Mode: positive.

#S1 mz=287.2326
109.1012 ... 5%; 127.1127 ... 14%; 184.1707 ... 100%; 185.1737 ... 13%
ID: Likely carboxymethyl-dimethyl-[3-(octanoylamino)propyl]azanium, CCCCCCCC(=O)NCCC[N+](C)(C)CC(=O)[O-] (C15H30N2O3, [M+H]+). Observed at 4.1 min.
Structure candidates for C15H30N2O3 [M+H]+, most likely first: carboxymethyl-dimethyl-[3-(octanoylamino)propyl]azanium, CCCCCCCC(=O)NCCC[N+](C)(C)CC(=O)[O-]: 82%; other: 18%
Assigned peaks: 109.1012 = C8H13+; 127.1127 = C8H15O+; 184.1707 = C11H22NO+

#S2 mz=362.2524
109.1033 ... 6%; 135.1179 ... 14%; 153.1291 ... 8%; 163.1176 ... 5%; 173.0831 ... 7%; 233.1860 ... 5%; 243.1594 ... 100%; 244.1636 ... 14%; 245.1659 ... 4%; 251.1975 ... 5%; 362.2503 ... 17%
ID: Tentative composition C18H36NO6+. Another ion of the same compound would help confirm this. Observed at 4.2 min.
Assigned peaks: 135.1179 = C10H15+; 153.1291 = C10H17O+; 243.1594 = C13H23O4+; 251.1975 = C16H27O2+; 362.2503 = C18H36NO6+ (precursor)

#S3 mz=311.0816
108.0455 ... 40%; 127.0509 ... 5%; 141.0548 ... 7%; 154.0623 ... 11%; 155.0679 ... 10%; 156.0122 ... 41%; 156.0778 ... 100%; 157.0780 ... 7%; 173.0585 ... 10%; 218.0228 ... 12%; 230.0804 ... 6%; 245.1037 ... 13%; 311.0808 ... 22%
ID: Likely Sulfadimethoxine, COc1cc(NS(=O)(=O)c2ccc(N)cc2)nc(OC)n1 (C12H14N4O4S, [M+H]+). Class: Benzene and substituted derivatives. Observed at 4.4 min.
Structure candidates for C12H14N4O4S [M+H]+, most likely first: Sulfadimethoxine, COc1cc(NS(=O)(=O)c2ccc(N)cc2)nc(OC)n1: 78%; sulphamoprine, COc1cc(OC)nc(NS(=O)(=O)c2ccc(N)cc2)n1: 9%; Sulfadoxine, COc1ncnc(NS(=O)(=O)c2ccc(N)cc2)c1OC: 5%; other: 8%
Assigned peaks: 108.0455 = C6H6NO+; 127.0509 = C5H7N2O2+; 141.0548 = C7H9O3+; 156.0122 = C6H6NO2S+; 218.0228 = C6H8N3O4S+ (loss of C6H7N); 245.1037 = C12H13N4O2+ (loss of H2O2S); 311.0808 = C12H15N4O4S+ (precursor)

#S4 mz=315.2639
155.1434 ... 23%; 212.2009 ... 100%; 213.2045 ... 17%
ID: Tentatively 2-[3-(decanoylamino)propyl-dimethylazaniumyl]acetate, CCCCCCCCCC(=O)NCCC[N+](C)(C)CC(=O)[O-] (C17H34N2O3, [M+H]+). Observed at 5.1 min.
Structure candidates for C17H34N2O3 [M+H]+, most likely first: 2-[3-(decanoylamino)propyl-dimethylazaniumyl]acetate, CCCCCCCCCC(=O)NCCC[N+](C)(C)CC(=O)[O-]: 53%; other: 47%
Assigned peaks: 155.1434 = C10H19O+; 212.2009 = C13H26NO+

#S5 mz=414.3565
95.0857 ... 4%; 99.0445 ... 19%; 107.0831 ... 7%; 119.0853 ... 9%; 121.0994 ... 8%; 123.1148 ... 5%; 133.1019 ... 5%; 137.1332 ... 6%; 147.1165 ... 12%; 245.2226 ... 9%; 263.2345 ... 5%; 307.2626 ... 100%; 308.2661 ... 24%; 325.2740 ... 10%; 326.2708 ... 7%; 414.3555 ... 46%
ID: Tentative composition C24H48NO4+. Some main peaks are unassigned, so the spectrum may be mixed. Observed at 6.7 min.

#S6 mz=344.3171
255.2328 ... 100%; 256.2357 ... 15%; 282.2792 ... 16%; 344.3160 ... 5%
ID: Tentative composition C20H42NO3+. Observed at 7.4 min.
Assigned peaks: 255.2328 = C16H31O2+ (loss of C4H11NO); 282.2792 = C18H36NO+ (loss of C2H6O2); 344.3160 = C20H42NO3+ (precursor)

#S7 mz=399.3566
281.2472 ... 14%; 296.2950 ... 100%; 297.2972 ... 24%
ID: Likely pendecamaine, CCCCCCCCCCCCCCCC(=O)NCCC[N+](C)(C)CC(=O)[O-] or a close isomer (C23H46N2O3, [M+H]+). Observed at 7.5 min.
Structure candidates for C23H46N2O3 [M+H]+, most likely first: pendecamaine, CCCCCCCCCCCCCCCC(=O)NCCC[N+](C)(C)CC(=O)[O-]: 80%; other: 20%
Assigned peaks: 281.2472 = C18H33O2+; 296.2950 = C19H38NO+

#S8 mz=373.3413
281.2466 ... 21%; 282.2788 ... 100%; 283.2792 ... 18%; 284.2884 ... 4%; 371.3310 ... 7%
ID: Neutral losses: C3H9NO2 to 282.2788. Candidate ion formulas, none certain: C21H45N2O3+ (score 0.51, explains 68%). Under C21H45N2O3+: main product ions: 282.2788 C18H36NO+, 281.2466 C18H33O2+. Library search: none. Observed at 7.6 min.

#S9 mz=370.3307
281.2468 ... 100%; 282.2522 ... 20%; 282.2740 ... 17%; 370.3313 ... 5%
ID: Likely formula C22H44NO3 ([M]+, ion C22H44NO3+). Observed at 7.6 min.
Structure candidates for C22H44NO3 [M]+, most likely first: CCCCCCC=CCCCCCCCC(=O)OCC[N+](C)(C)CCO (in silico): 19%; other: 81%
Assigned peaks: 281.2468 = C18H33O2+ (loss of C4H11NO); 370.3313 = C22H44NO3+ (precursor)

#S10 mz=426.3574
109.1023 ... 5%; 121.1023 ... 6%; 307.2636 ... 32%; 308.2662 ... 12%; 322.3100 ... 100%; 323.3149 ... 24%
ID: Candidate ion formulas, none certain: C25H48NO4+ (score 0.69, explains 88%). If right, neutral C25H47NO4, [M+H]+. Under C25H48NO4+: assigned ions: 322.3100 C21H40NO+, 307.2636 C20H35O2+, 121.1023 C9H13+, 109.1023 C8H13+. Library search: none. Observed at 7.7 min.

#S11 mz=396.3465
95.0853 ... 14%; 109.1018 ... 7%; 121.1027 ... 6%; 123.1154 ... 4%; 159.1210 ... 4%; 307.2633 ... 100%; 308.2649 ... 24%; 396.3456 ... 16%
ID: Tentative composition C24H46NO3+. Observed at 7.8 min.
Structure candidates for C24H46NO3 [M]+, most likely first: CCCCCC=CCC=CCCCCCCCC(=O)OCC[N+](C)(C)CCO (in silico): 16%; other: 84%
Assigned peaks: 95.0853 = C7H11+; 109.1018 = C8H13+; 121.1027 = C9H13+; 123.1154 = C9H15+; 307.2633 = C20H35O2+ (loss of C4H11NO); 396.3456 = C24H46NO3+ (precursor)

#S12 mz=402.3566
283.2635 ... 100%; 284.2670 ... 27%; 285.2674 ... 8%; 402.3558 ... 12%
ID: Likely 2-hexadecanoyloxyethyl-bis(2-hydroxyethyl)-methylazanium, CCCCCCCCCCCCCCCC(=O)OCC[N+](C)(CCO)CCO or a close isomer (C23H48NO4, [M]+). Observed at 7.9 min.
Structure candidates, most likely first: 2-hexadecanoyloxyethyl-bis(2-hydroxyethyl)-methylazanium, CCCCCCCCCCCCCCCC(=O)OCC[N+](C)(CCO)CCO as [M]+: 70%; 2-[2-[2-(methylamino)ethoxy]ethoxy]ethyl hexadecanoate, CCCCCCCCCCCCCCCC(=O)OCCOCCOCCNC as [M+H]+: 3%; other: 27%
Assigned peaks: 283.2635 = C18H35O2+; 402.3558 = C23H48NO4+ (precursor)

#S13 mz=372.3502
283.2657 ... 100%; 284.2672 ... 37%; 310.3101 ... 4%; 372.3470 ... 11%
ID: [M]+ of C22H46NO3; a weak lead is 2-hexadecanoyloxyethyl-(2-hydroxyethyl)-dimethylazanium, CCCCCCCCCCCCCCCC(=O)OCC[N+](C)(C)CCO or something close to it. Class: Organonitrogen compounds. Observed at 8.1 min.
Structure candidates for C22H46NO3 [M]+, most likely first: 2-hexadecanoyloxyethyl-(2-hydroxyethyl)-dimethylazanium, CCCCCCCCCCCCCCCC(=O)OCC[N+](C)(C)CCO: 63%; other: 37%
Assigned peaks: 283.2657 = C18H35O2+ (loss of C4H11NO); 310.3101 = C20H40NO+ (loss of C2H6O2); 372.3470 = C22H46NO3+ (precursor)

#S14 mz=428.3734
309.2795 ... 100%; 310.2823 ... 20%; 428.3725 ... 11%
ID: [M]+ of C25H50NO4; a weak lead is CCCCCCCCC=CCCCCCCCC(=O)OCC[N+](C)(CCO)CCO or something close to it. Observed at 8.1 min.
Structure candidates for C25H50NO4 [M]+, most likely first: CCCCCCCCC=CCCCCCCCC(=O)OCC[N+](C)(CCO)CCO: 59%; other: 41%
Assigned peaks: 309.2795 = C20H37O2+; 428.3725 = C25H50NO4+ (precursor)

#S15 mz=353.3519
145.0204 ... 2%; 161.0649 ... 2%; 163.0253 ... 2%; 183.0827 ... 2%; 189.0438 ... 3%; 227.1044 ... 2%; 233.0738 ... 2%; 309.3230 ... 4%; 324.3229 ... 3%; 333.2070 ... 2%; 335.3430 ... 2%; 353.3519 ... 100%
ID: Tentative composition C22H45N2O+. This scan alone may not settle the call. Observed at 8.4 min.

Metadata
Organism listed for the study: Homo sapiens
Acquired on: maXis
Health: no asthma
Material: child mattress dust
Data set: Mattress Dust
